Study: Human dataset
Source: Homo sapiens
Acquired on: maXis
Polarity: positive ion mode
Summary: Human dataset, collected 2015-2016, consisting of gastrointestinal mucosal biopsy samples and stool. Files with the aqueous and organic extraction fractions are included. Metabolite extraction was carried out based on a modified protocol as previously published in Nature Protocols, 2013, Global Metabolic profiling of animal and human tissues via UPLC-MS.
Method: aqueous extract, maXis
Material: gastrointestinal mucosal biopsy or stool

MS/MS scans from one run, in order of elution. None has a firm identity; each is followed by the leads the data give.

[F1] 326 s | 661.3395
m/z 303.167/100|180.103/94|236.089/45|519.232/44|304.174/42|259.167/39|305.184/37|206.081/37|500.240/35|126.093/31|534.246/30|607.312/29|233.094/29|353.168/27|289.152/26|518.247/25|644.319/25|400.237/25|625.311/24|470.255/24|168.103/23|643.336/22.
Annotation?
Precursor loses 3 H2O to 607.312. By mass alone: 168.103 C9H14NO2+.

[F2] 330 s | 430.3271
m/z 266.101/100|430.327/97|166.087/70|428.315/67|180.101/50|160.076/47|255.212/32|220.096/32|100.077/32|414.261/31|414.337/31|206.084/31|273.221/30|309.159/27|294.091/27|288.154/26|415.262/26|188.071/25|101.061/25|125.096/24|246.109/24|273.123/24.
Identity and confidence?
By mass alone: 101.061 C5H9O2+.

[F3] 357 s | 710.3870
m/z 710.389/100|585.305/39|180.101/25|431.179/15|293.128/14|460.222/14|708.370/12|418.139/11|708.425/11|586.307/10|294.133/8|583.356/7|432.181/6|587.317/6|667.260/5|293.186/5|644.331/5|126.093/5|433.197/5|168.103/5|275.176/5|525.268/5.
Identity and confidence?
Ranked ion formulas (unconfirmed): C33H61NO13P+ (score 0.18, explains 87%).

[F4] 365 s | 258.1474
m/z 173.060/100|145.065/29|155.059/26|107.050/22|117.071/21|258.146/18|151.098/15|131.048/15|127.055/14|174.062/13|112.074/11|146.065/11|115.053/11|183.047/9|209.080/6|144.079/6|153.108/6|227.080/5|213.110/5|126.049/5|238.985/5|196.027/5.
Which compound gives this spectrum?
Ranked ion formulas (unconfirmed): C16H20NO2+ (score 0.80, explains 42%). Top candidate: [M+H]+ of C16H19NO2. Under C16H20NO2+: main product ions: 173.060 C11H9O2+, 145.065 C10H9O+, 127.055 C10H7+, 115.053 C9H7+, 107.050 C7H7O+.

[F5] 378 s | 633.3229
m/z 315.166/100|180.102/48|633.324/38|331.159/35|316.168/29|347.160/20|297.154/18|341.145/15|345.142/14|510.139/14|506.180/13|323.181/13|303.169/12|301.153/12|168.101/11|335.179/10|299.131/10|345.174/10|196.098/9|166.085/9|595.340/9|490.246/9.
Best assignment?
Likely formula C33H46N4O7 ([M+Na]+, ion C33H46N4NaO7+). Another ion of the same compound would help confirm this. Estimated probability 0.77.
Assigned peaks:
180.102 C10H14NO2+
299.131 C10H20N4NaO5+
345.174 C12H26N4NaO6+
506.180 C24H27N4NaO7+•
633.324 precursor

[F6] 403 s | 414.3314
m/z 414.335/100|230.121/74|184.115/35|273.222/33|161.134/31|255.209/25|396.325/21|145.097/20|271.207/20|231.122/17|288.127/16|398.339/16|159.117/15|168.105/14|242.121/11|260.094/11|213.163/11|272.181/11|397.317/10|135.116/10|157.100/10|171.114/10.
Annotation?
By mass alone: 159.117 C12H15+.

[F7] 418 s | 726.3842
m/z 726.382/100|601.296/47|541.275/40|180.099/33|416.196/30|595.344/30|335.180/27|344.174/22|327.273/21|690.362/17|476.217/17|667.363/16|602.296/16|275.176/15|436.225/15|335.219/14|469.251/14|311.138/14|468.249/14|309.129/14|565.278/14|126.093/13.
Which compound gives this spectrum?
Precursor loses 2 H2O to 690.362.

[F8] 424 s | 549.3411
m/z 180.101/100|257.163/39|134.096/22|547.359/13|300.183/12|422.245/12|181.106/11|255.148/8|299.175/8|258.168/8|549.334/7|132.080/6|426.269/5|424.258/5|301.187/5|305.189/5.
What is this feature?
By mass alone: 134.096 C9H12N+, 132.080 C9H10N+.

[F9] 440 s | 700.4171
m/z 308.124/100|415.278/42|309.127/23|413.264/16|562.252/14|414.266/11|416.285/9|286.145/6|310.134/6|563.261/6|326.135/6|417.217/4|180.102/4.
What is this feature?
Ranked ion formulas (unconfirmed): C36H63NO10P+ (score 0.13, explains 84%).

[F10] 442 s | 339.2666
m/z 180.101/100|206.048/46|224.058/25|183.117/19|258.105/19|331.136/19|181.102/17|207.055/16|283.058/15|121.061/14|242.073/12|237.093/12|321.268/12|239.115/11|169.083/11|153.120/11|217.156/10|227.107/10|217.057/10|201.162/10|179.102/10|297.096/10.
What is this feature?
No annotation.

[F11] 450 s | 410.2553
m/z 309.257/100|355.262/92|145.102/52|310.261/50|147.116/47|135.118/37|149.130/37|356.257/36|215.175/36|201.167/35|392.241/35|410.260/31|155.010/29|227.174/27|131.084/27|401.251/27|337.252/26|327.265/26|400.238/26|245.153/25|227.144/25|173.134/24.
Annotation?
By mass alone: 147.116 C11H15+, 145.102 C11H13+, 135.118 C10H15+.

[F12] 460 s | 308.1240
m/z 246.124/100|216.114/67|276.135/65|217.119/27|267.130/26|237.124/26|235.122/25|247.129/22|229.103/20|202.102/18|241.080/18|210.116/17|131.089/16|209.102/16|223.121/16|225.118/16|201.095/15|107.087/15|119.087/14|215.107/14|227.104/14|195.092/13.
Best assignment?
Ion formula C17H19NNaO3+; adduct and structure open. Another ion of the same compound would help confirm this.

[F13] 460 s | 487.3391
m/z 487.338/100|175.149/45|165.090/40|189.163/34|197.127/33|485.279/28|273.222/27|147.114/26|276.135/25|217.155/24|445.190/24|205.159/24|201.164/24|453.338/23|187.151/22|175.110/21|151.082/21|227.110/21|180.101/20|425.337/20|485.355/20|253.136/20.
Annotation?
Ion formula C30H47O5+; adduct and structure open. Much of the strong signal is not assigned to this ion.

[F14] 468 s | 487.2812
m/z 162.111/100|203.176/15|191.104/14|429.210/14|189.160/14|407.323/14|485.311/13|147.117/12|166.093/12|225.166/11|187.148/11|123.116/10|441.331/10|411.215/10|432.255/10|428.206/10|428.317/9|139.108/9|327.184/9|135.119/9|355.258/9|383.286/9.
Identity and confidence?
By mass alone: 147.117 C11H15+, 123.116 C9H15+.

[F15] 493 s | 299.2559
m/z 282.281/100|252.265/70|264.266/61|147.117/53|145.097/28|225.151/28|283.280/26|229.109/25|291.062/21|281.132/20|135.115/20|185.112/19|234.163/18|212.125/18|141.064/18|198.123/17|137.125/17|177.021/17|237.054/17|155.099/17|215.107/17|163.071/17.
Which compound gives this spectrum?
Tentative composition C18H35O3+. This scan alone may not settle the call. Much of the strong signal is not assigned to this ion.

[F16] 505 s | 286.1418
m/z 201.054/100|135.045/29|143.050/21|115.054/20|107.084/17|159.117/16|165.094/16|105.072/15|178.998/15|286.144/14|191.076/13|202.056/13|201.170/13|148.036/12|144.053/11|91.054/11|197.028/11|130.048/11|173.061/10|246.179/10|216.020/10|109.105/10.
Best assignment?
Tentative composition C17H20NO3+. This scan alone may not settle the call.

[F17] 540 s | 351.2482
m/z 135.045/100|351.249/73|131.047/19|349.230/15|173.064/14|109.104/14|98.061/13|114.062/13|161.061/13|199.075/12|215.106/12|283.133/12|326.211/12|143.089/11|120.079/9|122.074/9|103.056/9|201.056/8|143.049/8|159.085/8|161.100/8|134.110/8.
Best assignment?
By mass alone: 98.061 C5H8NO+.

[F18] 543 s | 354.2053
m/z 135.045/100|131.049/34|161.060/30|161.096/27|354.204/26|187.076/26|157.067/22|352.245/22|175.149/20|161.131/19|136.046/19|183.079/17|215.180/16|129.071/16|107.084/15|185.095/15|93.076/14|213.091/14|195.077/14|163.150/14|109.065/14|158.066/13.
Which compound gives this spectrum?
Tentative composition C22H28NO3+. Estimated probability 0.83.
Assigned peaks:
109.065 C7H9O+
129.071 C10H9+
131.049 C9H7O+
135.045 C8H7O2+
161.060 C10H9O2+
161.096 C11H13O+
185.095 C13H13O+
187.076 C12H11O2+
213.091 C14H13O2+
215.180 C16H23+
354.204 precursor

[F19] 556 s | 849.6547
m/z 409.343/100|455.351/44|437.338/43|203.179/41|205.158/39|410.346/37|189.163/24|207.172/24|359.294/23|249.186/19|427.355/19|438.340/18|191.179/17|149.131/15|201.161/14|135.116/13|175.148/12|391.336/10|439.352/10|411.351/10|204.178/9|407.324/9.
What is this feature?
By mass alone: 135.116 C10H15+.

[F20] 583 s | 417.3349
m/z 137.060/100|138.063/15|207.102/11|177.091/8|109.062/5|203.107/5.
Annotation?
Tentative composition C27H45O3+. Estimated probability 0.88.
Assigned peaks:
137.060 C8H9O2+
177.091 C11H13O2+
203.107 C13H15O2+
207.102 C12H15O3+

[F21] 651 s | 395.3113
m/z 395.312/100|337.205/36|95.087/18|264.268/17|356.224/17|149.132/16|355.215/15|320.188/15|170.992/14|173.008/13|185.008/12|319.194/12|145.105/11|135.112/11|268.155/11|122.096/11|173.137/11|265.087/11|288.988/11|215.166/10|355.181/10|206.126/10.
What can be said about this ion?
By mass alone: 135.112 C5H15N2O2+, 122.096 C8H12N+, 95.087 C7H11+.

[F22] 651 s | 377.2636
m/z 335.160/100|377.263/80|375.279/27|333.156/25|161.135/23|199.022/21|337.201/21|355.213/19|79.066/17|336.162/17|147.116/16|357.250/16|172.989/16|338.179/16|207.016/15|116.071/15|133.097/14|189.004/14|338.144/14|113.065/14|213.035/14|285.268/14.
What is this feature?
By mass alone: 133.097 C5H13N2O2+, 116.071 C5H10NO2+.
